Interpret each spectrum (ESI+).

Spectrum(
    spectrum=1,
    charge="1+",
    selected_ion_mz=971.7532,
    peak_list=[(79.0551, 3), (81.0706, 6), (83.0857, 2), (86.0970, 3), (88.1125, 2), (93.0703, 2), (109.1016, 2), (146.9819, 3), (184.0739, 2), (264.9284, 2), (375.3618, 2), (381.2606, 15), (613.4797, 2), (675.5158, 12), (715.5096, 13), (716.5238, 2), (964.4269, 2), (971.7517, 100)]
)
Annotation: Fragments with one fitting formula: 109.1016 C8H13+, 93.0703 C7H9+, 88.1125 C5H14N+, 86.0970 C5H12N+, 83.0857 C6H11+, 81.0706 C6H9+, 79.0551 C6H7+. tR 9.8 min.

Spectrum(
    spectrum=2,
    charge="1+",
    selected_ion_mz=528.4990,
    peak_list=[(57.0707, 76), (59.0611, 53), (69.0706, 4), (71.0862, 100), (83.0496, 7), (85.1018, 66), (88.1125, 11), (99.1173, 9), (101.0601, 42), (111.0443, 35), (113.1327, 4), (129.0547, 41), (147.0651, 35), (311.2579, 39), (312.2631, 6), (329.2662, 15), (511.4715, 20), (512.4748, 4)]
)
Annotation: Likely formula C32H62O4 ([M+NH4]+, ion C32H66NO4+). Class: Fatty Acyls. Confidence 0.89. tR 9.9 min.
Ranked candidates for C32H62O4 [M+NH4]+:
bis(11-methyldodecyl) hexanedioate, CC(C)CCCCCCCCCCOC(=O)CCCCC(=O)OCCCCCCCCCCC(C)C (0.16)
ditridecyl hexanedioate, CCCCCCCCCCCCCOC(=O)CCCCC(=O)OCCCCCCCCCCCCC (0.12)
something else (0.72)
Peak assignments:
m/z 511.4715 C32H63O4+
m/z 147.0651 C6H11O4+
m/z 129.0547 C6H9O3+
m/z 113.1327 C8H17+
m/z 111.0443 C6H7O2+
m/z 101.0601 C5H9O2+
m/z 99.1173 C7H15+
m/z 85.1018 C6H13+
m/z 83.0496 C5H7O+
m/z 71.0862 C5H11+
m/z 57.0707 C4H9+

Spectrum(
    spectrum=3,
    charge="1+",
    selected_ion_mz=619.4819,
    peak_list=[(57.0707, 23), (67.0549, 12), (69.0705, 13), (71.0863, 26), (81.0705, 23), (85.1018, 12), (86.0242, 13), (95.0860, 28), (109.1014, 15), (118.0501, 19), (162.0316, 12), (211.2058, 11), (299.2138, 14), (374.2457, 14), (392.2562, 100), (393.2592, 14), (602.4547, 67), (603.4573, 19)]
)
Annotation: Fragments with one fitting formula: 118.0501 C4H8NO3+, 109.1014 C8H13+, 95.0860 C7H11+, 86.0242 C3H4NO2+, 85.1018 C6H13+, 81.0705 C6H9+, 71.0863 C5H11+, 69.0705 C5H9+, 67.0549 C5H7+, 57.0707 C4H9+. Ranked ion formulas (unconfirmed): C35H63N4O5+ 0.20. tR 9.9 min.

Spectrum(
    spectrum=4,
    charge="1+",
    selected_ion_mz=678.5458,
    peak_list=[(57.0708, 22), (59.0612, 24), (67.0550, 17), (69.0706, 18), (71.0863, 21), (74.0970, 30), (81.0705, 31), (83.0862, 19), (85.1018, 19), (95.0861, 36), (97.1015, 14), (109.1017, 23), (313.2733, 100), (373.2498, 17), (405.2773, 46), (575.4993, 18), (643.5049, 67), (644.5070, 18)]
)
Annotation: Fragments with one fitting formula: 109.1017 C8H13+, 97.1015 C7H13+, 95.0861 C7H11+, 85.1018 C6H13+, 83.0862 C6H11+, 81.0705 C6H9+, 74.0970 C4H12N+, 71.0863 C5H11+, 69.0706 C5H9+, 67.0550 C5H7+, 59.0612 C2H7N2+, 57.0708 C4H9+. tR 9.9 min.

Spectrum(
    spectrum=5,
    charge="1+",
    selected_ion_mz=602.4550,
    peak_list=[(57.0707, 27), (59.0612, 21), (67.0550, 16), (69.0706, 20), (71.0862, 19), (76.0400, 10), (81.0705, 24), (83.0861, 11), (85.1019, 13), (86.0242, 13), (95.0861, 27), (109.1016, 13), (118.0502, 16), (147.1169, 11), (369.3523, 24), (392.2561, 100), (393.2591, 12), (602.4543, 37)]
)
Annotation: Fragments with one fitting formula: 147.1169 C11H15+, 118.0502 C4H8NO3+, 109.1016 C8H13+, 95.0861 C7H11+, 86.0242 C3H4NO2+, 85.1019 C6H13+, 83.0861 C6H11+, 81.0705 C6H9+, 76.0400 C2H6NO2+, 71.0862 C5H11+, 69.0706 C5H9+, 67.0550 C5H7+, 59.0612 C2H7N2+, 57.0707 C4H9+. tR 9.9 min.

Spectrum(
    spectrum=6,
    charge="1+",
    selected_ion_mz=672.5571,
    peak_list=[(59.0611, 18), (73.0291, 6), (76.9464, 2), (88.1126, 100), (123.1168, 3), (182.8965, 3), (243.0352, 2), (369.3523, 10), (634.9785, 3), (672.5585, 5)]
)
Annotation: Fragments with one fitting formula: 88.1126 C5H14N+, 73.0291 C3H5O2+, 59.0611 C2H7N2+. tR 9.9 min.

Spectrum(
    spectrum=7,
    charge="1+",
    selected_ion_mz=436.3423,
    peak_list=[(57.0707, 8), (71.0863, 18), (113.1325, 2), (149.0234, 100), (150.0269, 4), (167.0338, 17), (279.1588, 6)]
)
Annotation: Likely formula C26H42O4 ([M+NH4]+, ion C26H46NO4+). Confidence 0.93. tR 10.0 min.
Ranked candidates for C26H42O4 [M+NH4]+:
Dinonyl phthalate, CCCCCCCCCOC(=O)c1ccccc1C(=O)OCCCCCCCCC (0.11)
Octyl decyl phthalate, CCCCCCCCCCOC(=O)c1ccccc1C(=O)OCCCCCCCC (0.05)
1-O-heptyl 2-O-undecyl benzene-1,2-dicarboxylate, CCCCCCCCCCCOC(=O)c1ccccc1C(=O)OCCCCCCC (0.04)
bis(2-ethylheptyl) benzene-1,2-dicarboxylate, CCCCCC(CC)COC(=O)c1ccccc1C(=O)OCC(CC)CCCCC (0.03)
something else (0.77)
Peak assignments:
m/z 279.1588 C16H23O4+
m/z 167.0338 C8H7O4+
m/z 149.0234 C8H5O3+
m/z 71.0863 C5H11+
m/z 57.0707 C4H9+

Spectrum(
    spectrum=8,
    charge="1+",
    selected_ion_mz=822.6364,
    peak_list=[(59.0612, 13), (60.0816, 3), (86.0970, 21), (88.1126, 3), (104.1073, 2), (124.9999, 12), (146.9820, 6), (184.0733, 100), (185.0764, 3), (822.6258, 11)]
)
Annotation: Likely the lipid PC O-40:5 (C48H88NO7P, [M+H]+). Confidence 0.88. tR 10.0 min.
Peak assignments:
m/z 124.9999 C2H6O4P+
m/z 86.0970 C5H12N+

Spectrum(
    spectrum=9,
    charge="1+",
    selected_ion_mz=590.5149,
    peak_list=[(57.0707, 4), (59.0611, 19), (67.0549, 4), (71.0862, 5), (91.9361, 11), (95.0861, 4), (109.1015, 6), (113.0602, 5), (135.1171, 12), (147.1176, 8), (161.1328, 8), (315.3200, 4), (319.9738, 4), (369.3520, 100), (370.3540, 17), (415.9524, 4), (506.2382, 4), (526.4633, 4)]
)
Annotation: Tentative composition C37H68NO4+. Confidence 0.50. tR 10.0 min.
Peak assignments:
m/z 369.3520 C27H45+
m/z 161.1328 C12H17+
m/z 147.1176 C11H15+
m/z 135.1171 C10H15+
m/z 113.0602 C6H9O2+
m/z 109.1015 C8H13+
m/z 95.0861 C7H11+
m/z 71.0862 C5H11+
m/z 67.0549 C5H7+

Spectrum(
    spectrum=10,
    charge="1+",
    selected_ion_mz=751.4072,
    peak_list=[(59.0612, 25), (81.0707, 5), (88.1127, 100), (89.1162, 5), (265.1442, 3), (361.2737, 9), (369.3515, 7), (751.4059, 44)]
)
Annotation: Fragments with one fitting formula: 88.1127 C5H14N+, 81.0707 C6H9+, 59.0612 C2H7N2+. tR 10.0 min.

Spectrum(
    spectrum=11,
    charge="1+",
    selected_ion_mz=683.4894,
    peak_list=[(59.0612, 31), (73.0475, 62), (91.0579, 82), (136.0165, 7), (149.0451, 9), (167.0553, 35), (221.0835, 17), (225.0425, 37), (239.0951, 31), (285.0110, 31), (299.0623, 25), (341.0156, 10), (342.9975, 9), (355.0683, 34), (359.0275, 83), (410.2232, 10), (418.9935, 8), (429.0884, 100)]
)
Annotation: Likely siloxane background ion. Confidence 0.95. tR 10.0 min.

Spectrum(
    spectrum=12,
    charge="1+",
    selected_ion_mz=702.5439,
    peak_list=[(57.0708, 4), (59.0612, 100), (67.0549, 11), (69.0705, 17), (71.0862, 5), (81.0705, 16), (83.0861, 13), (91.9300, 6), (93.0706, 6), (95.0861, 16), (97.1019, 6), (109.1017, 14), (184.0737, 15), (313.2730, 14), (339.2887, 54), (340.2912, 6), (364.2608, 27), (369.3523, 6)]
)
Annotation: Tentative composition C39H77NO7P+. Class: Glycerophospholipids. Confidence 0.86. tR 10.1 min.
Peak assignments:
m/z 369.3523 C27H45+
m/z 364.2608 C18H39NO4P+
m/z 339.2887 C21H39O3+
m/z 313.2730 C19H37O3+
m/z 109.1017 C8H13+
m/z 97.1019 C7H13+
m/z 95.0861 C7H11+
m/z 93.0706 C7H9+
m/z 83.0861 C6H11+
m/z 81.0705 C6H9+
m/z 71.0862 C5H11+
m/z 69.0705 C5H9+
m/z 67.0549 C5H7+
m/z 57.0708 C4H9+

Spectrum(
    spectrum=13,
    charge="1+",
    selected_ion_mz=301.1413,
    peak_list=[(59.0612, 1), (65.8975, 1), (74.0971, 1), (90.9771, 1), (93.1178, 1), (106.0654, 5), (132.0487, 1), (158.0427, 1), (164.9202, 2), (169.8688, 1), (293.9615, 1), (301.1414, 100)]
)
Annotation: Fragments with one fitting formula: 106.0654 C7H8N+, 74.0971 C4H12N+, 59.0612 C2H7N2+. tR 10.1 min.

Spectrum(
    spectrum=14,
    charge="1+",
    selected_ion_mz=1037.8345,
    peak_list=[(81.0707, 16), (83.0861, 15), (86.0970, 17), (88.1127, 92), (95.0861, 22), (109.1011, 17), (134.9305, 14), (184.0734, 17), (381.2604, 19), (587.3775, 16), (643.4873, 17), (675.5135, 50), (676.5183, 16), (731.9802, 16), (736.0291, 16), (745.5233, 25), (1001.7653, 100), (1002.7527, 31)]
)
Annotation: Fragments with one fitting formula: 109.1011 C8H13+, 95.0861 C7H11+, 88.1127 C5H14N+, 86.0970 C5H12N+, 83.0861 C6H11+, 81.0707 C6H9+. tR 10.1 min.

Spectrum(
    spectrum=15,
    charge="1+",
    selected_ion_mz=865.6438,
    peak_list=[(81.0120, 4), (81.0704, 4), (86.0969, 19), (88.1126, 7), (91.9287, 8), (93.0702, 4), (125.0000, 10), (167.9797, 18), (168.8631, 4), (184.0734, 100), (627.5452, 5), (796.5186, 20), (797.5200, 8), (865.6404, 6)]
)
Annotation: Tentative composition C47H91N2NaO8P+. Another ion of the same compound would help confirm this. Confidence 0.57. tR 10.1 min.
Peak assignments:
m/z 865.6404 C47H91N2NaO8P+ (precursor)
m/z 88.1126 C5H14N+
m/z 86.0969 C5H12N+
m/z 81.0704 C6H9+

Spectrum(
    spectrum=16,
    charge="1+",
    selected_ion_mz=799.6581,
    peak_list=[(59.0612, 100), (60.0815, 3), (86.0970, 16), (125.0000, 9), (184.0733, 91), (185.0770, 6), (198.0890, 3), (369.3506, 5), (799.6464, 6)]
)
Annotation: Tentatively the lipid SM 41:3;O2 (C46H89N2O6P, [M+H]+). The selected precursor is its M+2 isotope peak. Confidence 0.64. tR 10.1 min.

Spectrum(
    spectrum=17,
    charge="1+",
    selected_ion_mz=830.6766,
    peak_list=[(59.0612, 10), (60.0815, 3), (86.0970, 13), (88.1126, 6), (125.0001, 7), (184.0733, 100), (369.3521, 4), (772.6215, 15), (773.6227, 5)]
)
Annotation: Fragments with one fitting formula: 88.1126 C5H14N+, 86.0970 C5H12N+, 59.0612 C2H7N2+. tR 10.2 min.

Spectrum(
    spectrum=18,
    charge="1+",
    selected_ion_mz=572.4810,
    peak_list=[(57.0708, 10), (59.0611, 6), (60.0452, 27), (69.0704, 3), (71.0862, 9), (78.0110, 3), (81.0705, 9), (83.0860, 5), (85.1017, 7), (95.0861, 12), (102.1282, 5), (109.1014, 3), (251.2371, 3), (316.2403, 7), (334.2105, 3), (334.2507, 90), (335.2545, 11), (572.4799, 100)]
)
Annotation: Fragments with one fitting formula: 102.1282 C6H16N+, 95.0861 C7H11+, 85.1017 C6H13+, 83.0860 C6H11+, 81.0705 C6H9+, 71.0862 C5H11+, 60.0452 C2H6NO+, 59.0611 C2H7N2+, 57.0708 C4H9+. tR 10.2 min.

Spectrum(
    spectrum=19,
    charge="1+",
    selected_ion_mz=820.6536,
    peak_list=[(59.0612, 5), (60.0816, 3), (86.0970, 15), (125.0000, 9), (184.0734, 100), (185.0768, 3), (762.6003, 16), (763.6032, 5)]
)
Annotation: Fragments with one fitting formula: 86.0970 C5H12N+, 59.0612 C2H7N2+. tR 10.2 min.

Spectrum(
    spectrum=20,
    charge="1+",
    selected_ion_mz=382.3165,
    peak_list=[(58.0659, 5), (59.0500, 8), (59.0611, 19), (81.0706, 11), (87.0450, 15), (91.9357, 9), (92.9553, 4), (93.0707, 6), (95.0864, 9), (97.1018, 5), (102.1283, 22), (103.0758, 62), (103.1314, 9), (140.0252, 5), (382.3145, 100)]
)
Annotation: Fragments with one fitting formula: 102.1283 C6H16N+, 97.1018 C7H13+, 95.0864 C7H11+, 93.0707 C7H9+, 87.0450 C4H7O2+, 81.0706 C6H9+, 59.0611 C2H7N2+, 59.0500 C3H7O+, 58.0659 C3H8N+. Ranked ion formulas (unconfirmed): C20H40N5O2+ 0.43. tR 10.2 min.

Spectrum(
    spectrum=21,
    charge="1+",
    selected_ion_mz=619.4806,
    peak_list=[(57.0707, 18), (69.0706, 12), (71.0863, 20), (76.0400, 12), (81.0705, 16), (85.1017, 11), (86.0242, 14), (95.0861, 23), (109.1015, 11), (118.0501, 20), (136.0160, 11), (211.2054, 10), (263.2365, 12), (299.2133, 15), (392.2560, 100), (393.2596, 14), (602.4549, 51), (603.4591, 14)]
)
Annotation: Losses from the precursor: NH3 to 602.4549. Fragments with one fitting formula: 118.0501 C4H8NO3+, 109.1015 C8H13+, 95.0861 C7H11+, 86.0242 C3H4NO2+, 85.1017 C6H13+, 81.0705 C6H9+, 76.0400 C2H6NO2+, 71.0863 C5H11+, 69.0706 C5H9+, 57.0707 C4H9+. Ranked ion formulas (unconfirmed): C35H63N4O5+ 0.31. tR 10.2 min.

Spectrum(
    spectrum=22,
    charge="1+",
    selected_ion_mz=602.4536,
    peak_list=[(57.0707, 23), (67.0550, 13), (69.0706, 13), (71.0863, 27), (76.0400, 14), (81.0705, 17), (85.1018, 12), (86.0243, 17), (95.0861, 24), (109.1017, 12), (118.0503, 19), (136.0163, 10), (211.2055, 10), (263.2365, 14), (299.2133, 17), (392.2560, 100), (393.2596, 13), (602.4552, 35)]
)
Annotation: Ranked ion formulas (unconfirmed): C33H65NO6P+ 0.59. If C33H65NO6P+: fragments: 392.2560 C19H39NO5P+, 263.2365 C18H31O+, 211.2055 C14H27O+, 136.0163 C3H7NO3P+, 118.0503 C4H8NO3+, 109.1017 C8H13+, 95.0861 C7H11+, 86.0243 C3H4NO2+, 85.1018 C6H13+, 81.0705 C6H9+, 76.0400 C2H6NO2+, 71.0863 C5H11+, 69.0706 C5H9+, 67.0550 C5H7+, 57.0707 C4H9+. tR 10.2 min.

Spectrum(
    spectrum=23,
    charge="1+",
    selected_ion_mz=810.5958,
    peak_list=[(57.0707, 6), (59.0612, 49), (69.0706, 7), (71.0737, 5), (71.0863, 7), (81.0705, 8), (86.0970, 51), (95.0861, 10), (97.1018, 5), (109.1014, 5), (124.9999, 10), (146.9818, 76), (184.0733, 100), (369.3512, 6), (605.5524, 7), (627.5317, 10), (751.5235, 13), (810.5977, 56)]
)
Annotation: Likely formula C46H84NO8P ([M+H]+, ion C46H85NO8P+). A better scan would help confirm this. Confidence 0.85. tR 10.3 min.
Peak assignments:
m/z 810.5977 C46H85NO8P+ (precursor)
m/z 605.5524 C39H73O4+
m/z 369.3512 C27H45+
m/z 124.9999 C2H6O4P+
m/z 109.1014 C8H13+
m/z 97.1018 C7H13+
m/z 95.0861 C7H11+
m/z 86.0970 C5H12N+
m/z 81.0705 C6H9+
m/z 71.0863 C5H11+
m/z 69.0706 C5H9+
m/z 57.0707 C4H9+

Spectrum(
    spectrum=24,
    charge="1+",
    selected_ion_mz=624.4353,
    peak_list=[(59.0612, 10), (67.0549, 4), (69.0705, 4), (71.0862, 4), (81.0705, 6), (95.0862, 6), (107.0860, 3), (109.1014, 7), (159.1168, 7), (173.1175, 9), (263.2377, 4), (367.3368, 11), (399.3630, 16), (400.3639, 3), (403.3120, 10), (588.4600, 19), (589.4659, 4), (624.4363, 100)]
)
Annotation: Losses from the precursor: HCl to 588.4600. Fragments with one fitting formula: 159.1168 C12H15+, 109.1014 C8H13+, 107.0860 C8H11+, 95.0862 C7H11+, 81.0705 C6H9+, 71.0862 C5H11+, 69.0705 C5H9+, 67.0549 C5H7+, 59.0612 C2H7N2+. tR 10.3 min.

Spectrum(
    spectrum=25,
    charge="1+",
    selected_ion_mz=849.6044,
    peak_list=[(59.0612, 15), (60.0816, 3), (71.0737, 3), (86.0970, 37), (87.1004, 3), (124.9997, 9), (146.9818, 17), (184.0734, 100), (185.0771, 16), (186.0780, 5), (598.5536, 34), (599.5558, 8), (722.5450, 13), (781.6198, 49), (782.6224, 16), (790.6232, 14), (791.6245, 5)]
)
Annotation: Fragments with one fitting formula: 86.0970 C5H12N+, 59.0612 C2H7N2+. tR 10.3 min.

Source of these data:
Source: Homo sapiens
Study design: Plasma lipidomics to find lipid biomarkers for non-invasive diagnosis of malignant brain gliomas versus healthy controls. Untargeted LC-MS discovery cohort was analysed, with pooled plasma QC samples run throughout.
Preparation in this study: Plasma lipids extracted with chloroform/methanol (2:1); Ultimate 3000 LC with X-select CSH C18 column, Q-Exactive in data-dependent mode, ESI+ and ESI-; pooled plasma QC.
Extract: chloroform/methanol (2:1)
Material: plasma
Title: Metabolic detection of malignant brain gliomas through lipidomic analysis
